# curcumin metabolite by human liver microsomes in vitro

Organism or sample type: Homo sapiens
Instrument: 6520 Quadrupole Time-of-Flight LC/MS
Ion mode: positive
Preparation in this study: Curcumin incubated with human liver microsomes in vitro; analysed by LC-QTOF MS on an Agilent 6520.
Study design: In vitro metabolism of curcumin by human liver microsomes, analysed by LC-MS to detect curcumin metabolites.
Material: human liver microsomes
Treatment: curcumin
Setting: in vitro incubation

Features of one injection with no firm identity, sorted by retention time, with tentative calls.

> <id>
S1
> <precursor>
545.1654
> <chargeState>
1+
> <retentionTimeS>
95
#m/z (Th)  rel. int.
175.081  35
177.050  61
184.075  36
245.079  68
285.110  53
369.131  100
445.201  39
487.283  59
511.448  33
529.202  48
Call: Neutral losses: C6H8O6 to 369.131. Formula: undetermined. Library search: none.

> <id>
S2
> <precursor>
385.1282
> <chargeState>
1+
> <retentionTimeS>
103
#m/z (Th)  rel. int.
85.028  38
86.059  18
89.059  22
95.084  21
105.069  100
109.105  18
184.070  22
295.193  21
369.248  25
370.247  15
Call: Tentative composition C21H21O7+. Much of the strong signal is not assigned to this ion.

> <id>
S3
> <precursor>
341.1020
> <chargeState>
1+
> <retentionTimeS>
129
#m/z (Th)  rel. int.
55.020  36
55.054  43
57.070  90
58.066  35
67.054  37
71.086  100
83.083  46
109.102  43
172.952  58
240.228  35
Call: Small ions: 71.086 C5H11+, 67.054 C5H7+, 58.066 C3H8N+, 57.070 C4H9+, 55.054 C4H7+. Formula: undetermined. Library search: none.

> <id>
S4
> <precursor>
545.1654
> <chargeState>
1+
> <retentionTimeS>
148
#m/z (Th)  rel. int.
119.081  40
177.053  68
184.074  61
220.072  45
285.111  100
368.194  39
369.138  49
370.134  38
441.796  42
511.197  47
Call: Small ions: 119.081 C4H11N2O2+. Formula: undetermined. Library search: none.

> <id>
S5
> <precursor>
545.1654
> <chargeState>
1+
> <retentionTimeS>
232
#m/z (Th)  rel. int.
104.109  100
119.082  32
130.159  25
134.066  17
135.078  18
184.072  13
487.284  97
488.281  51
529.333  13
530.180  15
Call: Small ions: 130.159 C8H20N+. Formula: undetermined. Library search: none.

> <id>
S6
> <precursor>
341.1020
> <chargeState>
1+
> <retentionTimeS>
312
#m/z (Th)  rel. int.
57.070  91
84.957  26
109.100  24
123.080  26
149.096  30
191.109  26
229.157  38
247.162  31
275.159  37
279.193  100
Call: Small ions: 149.096 C10H13O+, 57.070 C4H9+. Formula: undetermined. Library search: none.

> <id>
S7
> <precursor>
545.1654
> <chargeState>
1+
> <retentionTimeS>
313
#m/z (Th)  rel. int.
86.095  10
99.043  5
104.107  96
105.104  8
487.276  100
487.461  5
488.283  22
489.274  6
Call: Small ions: 104.107 C5H14NO+, 86.095 C5H12N+. Formula: undetermined. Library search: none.

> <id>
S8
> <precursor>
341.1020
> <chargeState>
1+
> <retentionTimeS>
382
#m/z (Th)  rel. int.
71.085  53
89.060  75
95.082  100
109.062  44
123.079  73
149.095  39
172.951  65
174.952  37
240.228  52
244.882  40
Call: Small ions: 89.060 C4H9O2+, 71.085 C5H11+. Formula: undetermined. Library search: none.

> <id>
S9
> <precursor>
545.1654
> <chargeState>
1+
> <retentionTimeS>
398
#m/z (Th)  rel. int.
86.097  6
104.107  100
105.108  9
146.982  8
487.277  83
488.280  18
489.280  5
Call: Small ions: 104.107 C5H14NO+, 86.097 C5H12N+. Formula: undetermined. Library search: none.

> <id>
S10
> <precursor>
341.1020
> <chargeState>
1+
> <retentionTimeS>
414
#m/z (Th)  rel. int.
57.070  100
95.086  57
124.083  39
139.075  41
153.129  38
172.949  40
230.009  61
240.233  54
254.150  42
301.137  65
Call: Tentative composition C19H17O6+. Much of the strong signal is not assigned to this ion.

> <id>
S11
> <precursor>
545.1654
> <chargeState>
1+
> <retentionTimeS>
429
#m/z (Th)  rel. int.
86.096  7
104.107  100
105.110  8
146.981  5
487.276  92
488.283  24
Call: Small ions: 104.107 C5H14NO+, 86.096 C5H12N+. Formula: undetermined. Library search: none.

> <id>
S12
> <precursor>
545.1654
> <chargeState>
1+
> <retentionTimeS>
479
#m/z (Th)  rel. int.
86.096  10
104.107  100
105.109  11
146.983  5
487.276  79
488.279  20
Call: Small ions: 104.107 C5H14NO+, 86.096 C5H12N+. Formula: undetermined. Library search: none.

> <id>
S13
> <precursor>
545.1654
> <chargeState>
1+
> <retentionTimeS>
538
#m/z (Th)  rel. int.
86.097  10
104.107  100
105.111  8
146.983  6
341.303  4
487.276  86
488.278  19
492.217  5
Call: Small ions: 104.107 C5H14NO+, 86.097 C5H12N+. Formula: undetermined. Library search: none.

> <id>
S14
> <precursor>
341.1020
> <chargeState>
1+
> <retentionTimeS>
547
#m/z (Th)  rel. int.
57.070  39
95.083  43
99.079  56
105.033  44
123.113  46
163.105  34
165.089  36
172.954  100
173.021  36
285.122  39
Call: Small ions: 57.070 C4H9+. Formula: undetermined. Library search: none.

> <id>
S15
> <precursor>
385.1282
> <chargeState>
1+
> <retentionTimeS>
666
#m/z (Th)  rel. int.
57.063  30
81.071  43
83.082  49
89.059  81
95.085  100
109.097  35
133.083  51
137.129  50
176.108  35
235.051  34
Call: Small ions: 95.085 C7H11+, 89.059 C4H9O2+. Formula: undetermined. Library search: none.

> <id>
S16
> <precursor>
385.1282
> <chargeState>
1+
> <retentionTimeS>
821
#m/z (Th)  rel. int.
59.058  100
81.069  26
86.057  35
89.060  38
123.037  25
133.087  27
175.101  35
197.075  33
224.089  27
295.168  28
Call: Small ions: 89.060 C4H9O2+, 81.069 C6H9+. Formula: undetermined. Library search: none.

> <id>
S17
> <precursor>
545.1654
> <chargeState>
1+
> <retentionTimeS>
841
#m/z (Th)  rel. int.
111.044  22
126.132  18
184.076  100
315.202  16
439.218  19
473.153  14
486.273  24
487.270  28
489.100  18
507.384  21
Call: Neutral losses: C4H8 to 489.100. Ranked ion formulas (unconfirmed): C24H34KN4O4S2+, score 0.60. If right, neutral C24H34N4O4S2, [M+K]+. If C24H34KN4O4S2+: fragment formulas: 489.100 C20H26KN4O4S2+, 473.153 C24H29N2O4S2+, 439.218 C24H31N4O2S+, 184.076 C12H10NO+, 111.044 C6H7O2+. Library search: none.

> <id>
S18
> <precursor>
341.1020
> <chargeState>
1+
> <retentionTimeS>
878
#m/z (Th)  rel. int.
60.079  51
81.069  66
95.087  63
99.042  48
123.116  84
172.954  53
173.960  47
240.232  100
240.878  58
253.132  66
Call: Small ions: 123.116 C9H15+, 81.069 C6H9+. Formula: undetermined. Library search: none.

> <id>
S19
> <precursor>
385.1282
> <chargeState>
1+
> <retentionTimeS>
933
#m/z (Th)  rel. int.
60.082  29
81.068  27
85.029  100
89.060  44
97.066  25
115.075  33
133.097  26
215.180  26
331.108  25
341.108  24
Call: Tentative composition C21H21O7+. A better scan would help confirm this. Much of the strong signal is not assigned to this ion.

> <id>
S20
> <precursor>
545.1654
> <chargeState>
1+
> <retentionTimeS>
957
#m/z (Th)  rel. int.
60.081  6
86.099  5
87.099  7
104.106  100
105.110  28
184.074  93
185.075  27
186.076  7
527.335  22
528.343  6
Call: Small ions: 104.106 C5H14NO+, 60.081 C3H10N+. Formula: undetermined. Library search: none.

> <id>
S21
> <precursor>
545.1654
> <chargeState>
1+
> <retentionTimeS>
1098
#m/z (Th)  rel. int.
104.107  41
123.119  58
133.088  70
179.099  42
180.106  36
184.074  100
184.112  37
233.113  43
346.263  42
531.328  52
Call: Small ions: 104.107 C5H14NO+. Formula: undetermined. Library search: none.

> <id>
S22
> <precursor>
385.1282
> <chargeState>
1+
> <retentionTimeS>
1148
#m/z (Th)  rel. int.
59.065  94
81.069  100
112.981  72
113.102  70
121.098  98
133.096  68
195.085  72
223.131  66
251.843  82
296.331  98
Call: Tentative composition C21H21O7+. A better scan would help confirm this. Much of the strong signal is not assigned to this ion.

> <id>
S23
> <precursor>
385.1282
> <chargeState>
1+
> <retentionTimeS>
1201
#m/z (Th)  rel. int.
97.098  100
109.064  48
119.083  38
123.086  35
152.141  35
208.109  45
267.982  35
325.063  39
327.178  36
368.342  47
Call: Formula: undetermined. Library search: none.

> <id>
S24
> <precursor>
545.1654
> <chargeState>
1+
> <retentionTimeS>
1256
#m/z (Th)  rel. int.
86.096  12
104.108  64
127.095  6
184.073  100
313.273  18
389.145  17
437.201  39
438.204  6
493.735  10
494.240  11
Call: Small ions: 104.108 C5H14NO+, 86.096 C5H12N+. Formula: undetermined. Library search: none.

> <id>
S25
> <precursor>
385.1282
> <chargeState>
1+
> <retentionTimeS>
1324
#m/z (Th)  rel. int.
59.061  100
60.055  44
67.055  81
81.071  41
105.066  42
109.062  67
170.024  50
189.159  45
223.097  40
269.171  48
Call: Small ions: 81.071 C6H9+, 59.061 C2H7N2+. Formula: undetermined. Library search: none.

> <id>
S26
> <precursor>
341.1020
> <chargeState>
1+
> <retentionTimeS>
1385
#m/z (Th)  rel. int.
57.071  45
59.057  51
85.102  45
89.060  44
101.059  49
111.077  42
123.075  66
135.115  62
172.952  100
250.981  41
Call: Small ions: 89.060 C4H9O2+. Formula: undetermined. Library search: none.

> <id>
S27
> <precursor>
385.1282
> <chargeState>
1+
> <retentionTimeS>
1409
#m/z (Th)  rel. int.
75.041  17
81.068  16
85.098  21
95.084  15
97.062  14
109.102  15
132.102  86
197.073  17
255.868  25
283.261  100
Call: Small ions: 132.102 C6H14NO2+. Formula: undetermined. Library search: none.

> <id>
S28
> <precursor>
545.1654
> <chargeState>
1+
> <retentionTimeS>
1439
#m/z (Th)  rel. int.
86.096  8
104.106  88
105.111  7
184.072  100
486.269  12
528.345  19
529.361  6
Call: Small ions: 104.106 C5H14NO+, 86.096 C5H12N+. Formula: undetermined. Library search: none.

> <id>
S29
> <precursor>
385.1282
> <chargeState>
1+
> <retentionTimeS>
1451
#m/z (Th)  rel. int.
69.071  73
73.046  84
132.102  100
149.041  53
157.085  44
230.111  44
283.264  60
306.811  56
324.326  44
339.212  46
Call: Small ions: 132.102 C6H14NO2+. Formula: undetermined. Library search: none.

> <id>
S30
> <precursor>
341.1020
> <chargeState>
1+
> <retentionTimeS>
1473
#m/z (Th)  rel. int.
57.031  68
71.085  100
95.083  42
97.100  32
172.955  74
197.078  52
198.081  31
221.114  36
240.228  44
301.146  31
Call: Small ions: 97.100 C7H13+, 71.085 C5H11+. Formula: undetermined. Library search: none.
